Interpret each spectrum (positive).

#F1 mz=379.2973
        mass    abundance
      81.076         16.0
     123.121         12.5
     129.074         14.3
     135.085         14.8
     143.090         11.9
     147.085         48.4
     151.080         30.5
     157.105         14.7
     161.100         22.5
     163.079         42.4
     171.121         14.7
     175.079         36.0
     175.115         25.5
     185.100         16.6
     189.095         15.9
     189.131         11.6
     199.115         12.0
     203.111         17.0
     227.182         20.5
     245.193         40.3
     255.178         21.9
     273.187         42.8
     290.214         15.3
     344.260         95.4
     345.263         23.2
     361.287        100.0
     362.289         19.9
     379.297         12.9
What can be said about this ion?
Ion formula probably C22H39N2O3+. This scan alone may not settle the call. Some main peaks are unassigned, so the spectrum may be mixed. Retention 5.0 min.

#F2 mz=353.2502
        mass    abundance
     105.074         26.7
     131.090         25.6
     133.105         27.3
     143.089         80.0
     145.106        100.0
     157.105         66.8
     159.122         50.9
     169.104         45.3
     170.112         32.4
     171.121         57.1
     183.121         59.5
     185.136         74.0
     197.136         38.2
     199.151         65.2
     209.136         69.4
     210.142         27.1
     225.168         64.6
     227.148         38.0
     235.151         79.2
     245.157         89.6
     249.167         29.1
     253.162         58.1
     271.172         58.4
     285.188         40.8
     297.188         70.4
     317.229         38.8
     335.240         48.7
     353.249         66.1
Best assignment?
Ion formula probably C24H33O2+. This scan alone may not settle the call. Some main peaks are unassigned, so the spectrum may be mixed. Retention 5.1 min.

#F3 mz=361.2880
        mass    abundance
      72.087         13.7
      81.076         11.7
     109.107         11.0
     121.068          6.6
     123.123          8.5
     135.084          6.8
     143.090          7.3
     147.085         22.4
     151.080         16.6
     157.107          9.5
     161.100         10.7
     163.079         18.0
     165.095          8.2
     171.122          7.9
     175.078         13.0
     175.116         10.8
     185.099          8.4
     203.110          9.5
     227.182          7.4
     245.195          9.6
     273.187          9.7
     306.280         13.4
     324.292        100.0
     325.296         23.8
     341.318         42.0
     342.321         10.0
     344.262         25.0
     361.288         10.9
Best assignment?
Ion formula probably C22H37N2O2+. This scan alone may not settle the call. Some main peaks are unassigned, so the spectrum may be mixed. Retention 5.1 min.

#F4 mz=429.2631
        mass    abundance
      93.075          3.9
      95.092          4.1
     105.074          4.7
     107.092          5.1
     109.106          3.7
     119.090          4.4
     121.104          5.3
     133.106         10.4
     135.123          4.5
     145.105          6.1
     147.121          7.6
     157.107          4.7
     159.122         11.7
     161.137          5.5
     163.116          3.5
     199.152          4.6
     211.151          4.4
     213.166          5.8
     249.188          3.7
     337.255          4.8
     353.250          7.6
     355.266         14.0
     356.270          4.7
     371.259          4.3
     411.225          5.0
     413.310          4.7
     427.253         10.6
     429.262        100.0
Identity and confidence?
Ion formula probably C24H38NaO5+. Retention 5.1 min.

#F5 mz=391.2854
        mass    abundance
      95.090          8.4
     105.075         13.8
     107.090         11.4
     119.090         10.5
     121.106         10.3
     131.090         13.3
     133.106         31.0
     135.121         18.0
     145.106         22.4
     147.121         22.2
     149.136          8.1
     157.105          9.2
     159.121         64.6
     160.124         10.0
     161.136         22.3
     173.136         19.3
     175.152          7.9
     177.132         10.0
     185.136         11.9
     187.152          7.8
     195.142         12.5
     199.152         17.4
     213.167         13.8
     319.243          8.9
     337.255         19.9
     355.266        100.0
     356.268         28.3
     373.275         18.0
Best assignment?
The ion is C24H39O4+. This scan alone may not settle the call. Some main peaks are unassigned, so the spectrum may be mixed. Retention 5.2 min.

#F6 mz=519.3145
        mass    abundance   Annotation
     447.293         57.7 C21H44NaO8+ (loss of C3H4O2)
     448.296         13.9
     519.314        100.0 C24H48NaO10+ (precursor)
Annotation?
Ion C24H48NaO10+, likely [M+Na]+ of C24H48O10; structure open. Likely class: Carboxylic acids and derivatives. Retention 5.2 min.
Possible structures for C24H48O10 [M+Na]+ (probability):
  CC(O)COC(C)COC(C)COC(C)COC(C)COC(C)COC(C)COCCC(=O)O (22%)
  CC(O)COC(C)COC(C)COC(C)COC(C)COC(C)COC(C)COC(C)C(=O)O (in silico) (4%)
  CCCCCCCOCCOCCOCCOCCOCCOCCOCCOCCC(=O)O (3%)
  CC(CO)OCC(C)OCC(C)OCC(C)OCC(C)OCC(C)OCC(C)OCCC(=O)O (in silico) (3%)
  not listed (68%)

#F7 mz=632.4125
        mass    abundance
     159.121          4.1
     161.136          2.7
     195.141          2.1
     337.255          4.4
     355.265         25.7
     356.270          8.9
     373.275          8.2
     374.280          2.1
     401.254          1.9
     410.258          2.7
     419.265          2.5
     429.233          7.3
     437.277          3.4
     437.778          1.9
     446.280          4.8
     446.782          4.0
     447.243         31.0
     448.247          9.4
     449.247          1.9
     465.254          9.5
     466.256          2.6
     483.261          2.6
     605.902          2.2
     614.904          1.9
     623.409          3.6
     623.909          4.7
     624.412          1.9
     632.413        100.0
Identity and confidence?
Tentative formulas, best first: C36H58NO8+, score 0.37. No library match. Retention 5.2 min.

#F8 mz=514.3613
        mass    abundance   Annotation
     103.082          6.4
     131.075         31.7
     259.184          8.7
     447.296        100.0 C23H43O8+ (loss of CH9NO2)
What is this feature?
Ion formula probably C24H52NO10+. This scan alone may not settle the call. Retention 5.2 min.

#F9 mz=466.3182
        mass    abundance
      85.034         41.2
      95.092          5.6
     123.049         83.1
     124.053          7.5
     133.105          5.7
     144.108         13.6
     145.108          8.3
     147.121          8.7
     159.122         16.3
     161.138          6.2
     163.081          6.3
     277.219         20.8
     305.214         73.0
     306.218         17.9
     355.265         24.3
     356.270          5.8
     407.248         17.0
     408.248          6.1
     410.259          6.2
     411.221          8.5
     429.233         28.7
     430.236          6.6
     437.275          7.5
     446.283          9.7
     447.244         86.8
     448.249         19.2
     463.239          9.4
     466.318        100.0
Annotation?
The ion is C26H44NO6+. Some main peaks are unassigned, so the spectrum may be mixed. Retention 5.3 min.

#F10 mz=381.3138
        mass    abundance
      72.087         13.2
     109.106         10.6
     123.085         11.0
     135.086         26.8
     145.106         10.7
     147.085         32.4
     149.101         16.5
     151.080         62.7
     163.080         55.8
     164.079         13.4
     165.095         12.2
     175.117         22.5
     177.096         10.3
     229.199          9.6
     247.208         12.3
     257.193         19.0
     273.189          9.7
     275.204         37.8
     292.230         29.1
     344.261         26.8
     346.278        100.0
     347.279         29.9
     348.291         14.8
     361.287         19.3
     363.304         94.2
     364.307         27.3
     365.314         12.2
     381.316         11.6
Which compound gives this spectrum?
Ion formula probably C22H41N2O3+. This scan alone may not settle the call. Some main peaks are unassigned, so the spectrum may be mixed. Retention 5.3 min.

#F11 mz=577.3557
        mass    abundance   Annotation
     505.335         38.7 C24H50NaO9+ (loss of C3H4O2)
     506.338         10.8
     507.342          1.9
     577.356        100.0 C27H54NaO11+ (precursor)
What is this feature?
Ion C27H54NaO11+, likely [M+Na]+ of C27H54O11; structure open. Likely class: Organooxygen compounds. Another ion of the same compound would help confirm this. Retention 5.5 min.

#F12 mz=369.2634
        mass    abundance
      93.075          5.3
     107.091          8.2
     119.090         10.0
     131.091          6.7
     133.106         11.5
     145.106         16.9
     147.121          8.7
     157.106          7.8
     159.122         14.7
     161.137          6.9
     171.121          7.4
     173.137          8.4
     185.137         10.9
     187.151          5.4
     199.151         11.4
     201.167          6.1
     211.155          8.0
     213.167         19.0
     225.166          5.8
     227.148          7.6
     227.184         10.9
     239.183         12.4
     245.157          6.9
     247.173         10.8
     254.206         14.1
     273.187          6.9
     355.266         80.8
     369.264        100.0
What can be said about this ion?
Ion formula probably C21H37O5+. Another ion of the same compound would help confirm this. Retention 5.5 min.

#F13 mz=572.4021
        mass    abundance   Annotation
     103.081          7.3
     117.095          5.1
     131.075         59.3
     132.078          4.8
     189.115          4.7   C9H17O4+
     471.277          6.9
     489.292          5.3
     505.335        100.0 C26H49O9+ (loss of CH9NO2)
Which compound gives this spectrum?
The ion is C27H58NO11+. Likely class: Organooxygen compounds. This scan alone may not settle the call. Retention 5.5 min.

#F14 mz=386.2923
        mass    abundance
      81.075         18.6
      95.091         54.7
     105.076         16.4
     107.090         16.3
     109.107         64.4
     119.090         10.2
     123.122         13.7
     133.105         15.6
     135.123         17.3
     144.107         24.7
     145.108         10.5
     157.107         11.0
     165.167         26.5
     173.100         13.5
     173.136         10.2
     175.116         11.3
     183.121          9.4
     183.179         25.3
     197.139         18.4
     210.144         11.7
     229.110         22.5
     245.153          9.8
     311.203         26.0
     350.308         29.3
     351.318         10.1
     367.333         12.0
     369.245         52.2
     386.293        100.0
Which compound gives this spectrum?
Ion formula probably C21H40NO5+. This scan alone may not settle the call. Some main peaks are unassigned, so the spectrum may be mixed. Retention 5.5 min.

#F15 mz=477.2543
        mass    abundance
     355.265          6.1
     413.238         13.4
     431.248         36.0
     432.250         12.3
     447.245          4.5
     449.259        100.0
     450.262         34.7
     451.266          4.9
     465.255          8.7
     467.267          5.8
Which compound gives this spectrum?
Losses from the precursor: CO to 449.259, CH2O2 to 431.248, CH2O2 + H2O to 413.238. No confident formula. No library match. Retention 5.6 min.

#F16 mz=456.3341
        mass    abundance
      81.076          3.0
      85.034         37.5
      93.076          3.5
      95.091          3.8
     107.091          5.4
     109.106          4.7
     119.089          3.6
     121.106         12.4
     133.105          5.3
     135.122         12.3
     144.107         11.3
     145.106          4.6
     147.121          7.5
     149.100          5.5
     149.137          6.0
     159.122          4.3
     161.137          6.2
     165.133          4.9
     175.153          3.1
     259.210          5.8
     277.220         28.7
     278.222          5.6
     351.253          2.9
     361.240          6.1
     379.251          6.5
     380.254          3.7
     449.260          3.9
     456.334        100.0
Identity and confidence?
Ion formula probably C25H46NO6+. Retention 5.6 min.

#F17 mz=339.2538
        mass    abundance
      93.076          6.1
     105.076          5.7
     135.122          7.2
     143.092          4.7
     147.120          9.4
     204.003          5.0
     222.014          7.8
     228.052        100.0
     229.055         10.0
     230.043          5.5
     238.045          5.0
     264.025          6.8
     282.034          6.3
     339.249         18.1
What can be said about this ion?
The ion is C18H36NaO4+. Another ion of the same compound would help confirm this. Some main peaks are unassigned, so the spectrum may be mixed. Retention 5.6 min.

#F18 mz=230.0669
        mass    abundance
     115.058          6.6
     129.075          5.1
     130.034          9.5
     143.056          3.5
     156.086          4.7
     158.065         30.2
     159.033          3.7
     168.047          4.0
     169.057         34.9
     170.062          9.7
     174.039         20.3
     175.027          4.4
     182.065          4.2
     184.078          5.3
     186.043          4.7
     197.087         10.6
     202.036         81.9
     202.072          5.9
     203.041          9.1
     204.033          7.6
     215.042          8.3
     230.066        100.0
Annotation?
Losses from the precursor: C2H4 to 202.036. Tentative formulas, best first: C10H16NOS2+, score 0.20. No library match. Retention 5.6 min.

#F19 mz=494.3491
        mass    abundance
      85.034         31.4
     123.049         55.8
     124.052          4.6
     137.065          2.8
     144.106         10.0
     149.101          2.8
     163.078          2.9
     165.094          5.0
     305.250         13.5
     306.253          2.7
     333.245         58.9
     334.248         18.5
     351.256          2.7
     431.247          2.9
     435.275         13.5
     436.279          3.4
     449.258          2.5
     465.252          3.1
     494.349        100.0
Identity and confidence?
Ion formula probably C28H48NO6+. This scan alone may not settle the call. Retention 5.7 min.

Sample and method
Species: Mus musculus
Mass spectrometer: impact
Study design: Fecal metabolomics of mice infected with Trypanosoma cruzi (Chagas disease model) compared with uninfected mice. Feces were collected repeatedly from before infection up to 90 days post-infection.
Run details: material: feces; latitude and longitude as deposited: 32.84 N, 117.26 W; time: day 3 post-infection; infection phase: post; health: Chagas disease (infected); extract: 50% methanol; method: LC-MS C18 positive ESI, maXis Impact; treatment: Trypanosoma cruzi infection (CL+Luc)
Keywords: Chagas, fecal, Trypanosoma cruzi
Repository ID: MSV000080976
